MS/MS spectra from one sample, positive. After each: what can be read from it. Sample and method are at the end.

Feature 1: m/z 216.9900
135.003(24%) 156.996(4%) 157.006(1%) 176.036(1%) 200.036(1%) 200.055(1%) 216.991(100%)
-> Formula candidates: C6H5N2O5S+ (67% of fragment height). If right, neutral C6H4N2O5S, [M+H]+. tR 0.4 min.

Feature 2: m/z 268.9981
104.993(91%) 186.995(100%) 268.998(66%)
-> Reads as salt cluster ion (C6H9O6Na4+). tR 0.4 min.

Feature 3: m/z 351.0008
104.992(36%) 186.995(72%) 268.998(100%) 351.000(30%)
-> Reads as salt cluster ion (C8H12O8Na5+). tR 0.4 min.

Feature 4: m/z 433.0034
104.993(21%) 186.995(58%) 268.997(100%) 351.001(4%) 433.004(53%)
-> Reads as salt cluster ion (C10H15O10Na6+). tR 0.4 min.

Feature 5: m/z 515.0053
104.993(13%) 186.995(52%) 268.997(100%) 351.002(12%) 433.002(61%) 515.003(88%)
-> Reads as salt cluster ion (C12H18O12Na7+). tR 0.4 min.

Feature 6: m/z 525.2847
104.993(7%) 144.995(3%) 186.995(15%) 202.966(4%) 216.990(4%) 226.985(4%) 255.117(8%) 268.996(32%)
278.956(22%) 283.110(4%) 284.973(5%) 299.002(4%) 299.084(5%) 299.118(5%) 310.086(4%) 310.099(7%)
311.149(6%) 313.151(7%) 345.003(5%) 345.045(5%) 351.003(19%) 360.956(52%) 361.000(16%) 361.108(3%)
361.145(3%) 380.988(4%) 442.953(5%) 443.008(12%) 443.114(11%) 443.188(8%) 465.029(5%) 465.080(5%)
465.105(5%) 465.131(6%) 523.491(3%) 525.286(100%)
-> The ion is C22H46NaO12+. Another ion of the same compound would help confirm this. tR 0.4 min.

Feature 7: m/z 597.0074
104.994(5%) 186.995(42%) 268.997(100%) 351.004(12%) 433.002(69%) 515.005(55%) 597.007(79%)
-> Reads as salt cluster ion (C14H21O14Na8+). tR 0.4 min.

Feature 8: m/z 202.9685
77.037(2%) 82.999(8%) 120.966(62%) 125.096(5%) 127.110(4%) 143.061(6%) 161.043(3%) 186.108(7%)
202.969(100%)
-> Reads as salt cluster ion (C4H6O4Na2K+). This scan alone may not settle the call. tR 0.4 min.

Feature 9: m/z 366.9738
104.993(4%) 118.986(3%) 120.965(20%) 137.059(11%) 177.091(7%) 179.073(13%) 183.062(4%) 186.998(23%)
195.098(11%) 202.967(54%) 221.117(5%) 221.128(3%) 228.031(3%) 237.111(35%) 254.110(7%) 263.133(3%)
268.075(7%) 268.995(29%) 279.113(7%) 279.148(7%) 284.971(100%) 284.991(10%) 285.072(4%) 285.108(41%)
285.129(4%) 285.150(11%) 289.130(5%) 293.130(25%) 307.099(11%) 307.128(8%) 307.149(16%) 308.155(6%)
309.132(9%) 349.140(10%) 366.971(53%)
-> Likely inorganic or metal-containing ion. This scan alone may not settle the call. tR 0.4 min.

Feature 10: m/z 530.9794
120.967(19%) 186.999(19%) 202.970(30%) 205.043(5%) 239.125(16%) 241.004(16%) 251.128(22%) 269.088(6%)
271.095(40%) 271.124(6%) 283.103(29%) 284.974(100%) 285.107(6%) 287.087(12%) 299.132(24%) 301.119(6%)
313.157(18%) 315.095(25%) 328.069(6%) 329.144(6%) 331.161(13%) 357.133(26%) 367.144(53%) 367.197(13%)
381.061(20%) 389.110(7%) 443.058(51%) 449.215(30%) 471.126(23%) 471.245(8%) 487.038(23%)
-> Likely inorganic or metal-containing ion. This scan alone may not settle the call. tR 0.4 min.

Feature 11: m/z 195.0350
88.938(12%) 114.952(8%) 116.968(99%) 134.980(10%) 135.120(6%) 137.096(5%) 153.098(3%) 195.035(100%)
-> Likely inorganic or metal-containing ion. tR 0.4 min.

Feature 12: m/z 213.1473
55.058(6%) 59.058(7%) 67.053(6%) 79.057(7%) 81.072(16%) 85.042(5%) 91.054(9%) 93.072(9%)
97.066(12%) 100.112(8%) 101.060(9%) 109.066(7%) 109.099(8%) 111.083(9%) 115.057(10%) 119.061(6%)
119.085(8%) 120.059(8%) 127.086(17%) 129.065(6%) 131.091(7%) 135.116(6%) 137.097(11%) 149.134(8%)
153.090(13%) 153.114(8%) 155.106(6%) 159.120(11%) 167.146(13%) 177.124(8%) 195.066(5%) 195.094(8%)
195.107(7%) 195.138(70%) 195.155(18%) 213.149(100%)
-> Tentative composition C12H21O3+. tR 0.4 min.

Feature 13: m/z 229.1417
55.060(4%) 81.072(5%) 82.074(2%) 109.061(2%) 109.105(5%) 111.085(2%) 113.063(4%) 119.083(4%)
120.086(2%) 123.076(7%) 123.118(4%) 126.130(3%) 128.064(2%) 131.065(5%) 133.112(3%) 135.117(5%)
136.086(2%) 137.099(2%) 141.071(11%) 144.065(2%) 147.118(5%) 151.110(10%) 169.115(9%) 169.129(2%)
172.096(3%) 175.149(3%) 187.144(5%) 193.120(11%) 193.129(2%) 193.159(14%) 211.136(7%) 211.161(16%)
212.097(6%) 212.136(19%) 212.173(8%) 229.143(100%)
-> Tentative composition C12H21O4+. This scan alone may not settle the call. tR 0.4 min.

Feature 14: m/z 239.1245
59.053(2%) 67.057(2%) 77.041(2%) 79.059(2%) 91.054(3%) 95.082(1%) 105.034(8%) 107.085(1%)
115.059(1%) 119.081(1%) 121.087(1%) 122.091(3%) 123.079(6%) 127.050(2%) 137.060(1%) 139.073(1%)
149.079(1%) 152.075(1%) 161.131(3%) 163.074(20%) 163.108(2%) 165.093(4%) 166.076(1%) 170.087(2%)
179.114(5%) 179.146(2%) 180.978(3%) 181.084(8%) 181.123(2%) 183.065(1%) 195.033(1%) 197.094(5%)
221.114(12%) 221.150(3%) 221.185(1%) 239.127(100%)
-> The ion is C13H19O4+. This scan alone may not settle the call. tR 0.5 min.

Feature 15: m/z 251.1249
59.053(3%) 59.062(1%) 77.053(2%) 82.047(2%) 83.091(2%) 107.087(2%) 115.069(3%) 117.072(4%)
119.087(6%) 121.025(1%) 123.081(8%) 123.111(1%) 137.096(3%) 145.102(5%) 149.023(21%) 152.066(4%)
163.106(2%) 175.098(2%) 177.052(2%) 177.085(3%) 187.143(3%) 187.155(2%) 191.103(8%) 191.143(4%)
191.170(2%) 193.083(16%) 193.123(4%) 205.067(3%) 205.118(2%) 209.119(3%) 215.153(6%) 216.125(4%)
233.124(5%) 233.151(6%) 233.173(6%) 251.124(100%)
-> Tentative composition C12H20NaO4+. This scan alone may not settle the call. tR 0.5 min.

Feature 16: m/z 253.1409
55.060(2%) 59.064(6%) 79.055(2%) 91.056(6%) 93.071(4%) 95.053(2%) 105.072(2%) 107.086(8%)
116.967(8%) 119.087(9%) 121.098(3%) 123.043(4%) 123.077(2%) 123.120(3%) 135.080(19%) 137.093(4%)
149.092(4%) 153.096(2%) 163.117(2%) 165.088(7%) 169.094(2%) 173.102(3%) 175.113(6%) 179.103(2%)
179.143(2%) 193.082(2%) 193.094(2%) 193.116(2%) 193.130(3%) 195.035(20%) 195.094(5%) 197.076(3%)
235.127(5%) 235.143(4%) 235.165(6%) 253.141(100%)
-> Tentative composition C14H21O4+. tR 0.5 min.

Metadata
Sample origin: Mus musculus
Sample metadata: genotype: db/m; material: kidney; health: control; enos background: +/+
Study: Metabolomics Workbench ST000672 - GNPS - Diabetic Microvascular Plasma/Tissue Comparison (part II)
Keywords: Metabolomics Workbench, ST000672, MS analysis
